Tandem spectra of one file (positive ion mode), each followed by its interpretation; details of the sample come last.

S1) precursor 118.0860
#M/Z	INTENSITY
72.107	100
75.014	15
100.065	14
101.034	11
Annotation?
Ion formula probably C5H12NO2+. Much of the strong signal is not assigned to this ion. RT = 6.1 min

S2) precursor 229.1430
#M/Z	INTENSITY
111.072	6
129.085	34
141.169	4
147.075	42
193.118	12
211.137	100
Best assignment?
Ion formula probably C12H21O4+. A better scan would help confirm this. Much of the strong signal is not assigned to this ion. RT = 6.2 min

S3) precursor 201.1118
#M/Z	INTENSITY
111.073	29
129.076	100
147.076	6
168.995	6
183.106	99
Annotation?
Ion formula probably C10H17O4+. A better scan would help confirm this. Much of the strong signal is not assigned to this ion. RT = 6.2 min

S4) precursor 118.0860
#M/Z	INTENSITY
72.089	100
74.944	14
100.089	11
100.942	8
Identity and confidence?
Ion formula probably C5H12NO2+. Much of the strong signal is not assigned to this ion. RT = 6.2 min

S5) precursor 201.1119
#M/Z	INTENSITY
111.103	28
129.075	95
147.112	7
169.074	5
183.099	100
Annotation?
Ion formula probably C10H17O4+. A better scan would help confirm this. Much of the strong signal is not assigned to this ion. RT = 6.1 min

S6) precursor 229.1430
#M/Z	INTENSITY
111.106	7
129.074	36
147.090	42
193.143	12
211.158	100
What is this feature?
Composition C12H21O4+; not identified further. A better scan would help confirm this. Much of the strong signal is not assigned to this ion. RT = 6.1 min

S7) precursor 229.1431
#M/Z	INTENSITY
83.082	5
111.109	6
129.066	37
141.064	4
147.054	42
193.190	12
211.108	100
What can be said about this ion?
Composition C12H21O4+; not identified further. A better scan would help confirm this. Much of the strong signal is not assigned to this ion. RT = 6.2 min

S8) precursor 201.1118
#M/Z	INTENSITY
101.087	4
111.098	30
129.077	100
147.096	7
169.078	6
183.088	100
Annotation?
Ion formula probably C10H17O4+. A better scan would help confirm this. Much of the strong signal is not assigned to this ion. RT = 6.1 min

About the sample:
Organism or sample type: Homo sapiens
MS platform: LTQ Orbitrap Velos (Thermo Scientific)
This injection: material: maternal plasma
Project: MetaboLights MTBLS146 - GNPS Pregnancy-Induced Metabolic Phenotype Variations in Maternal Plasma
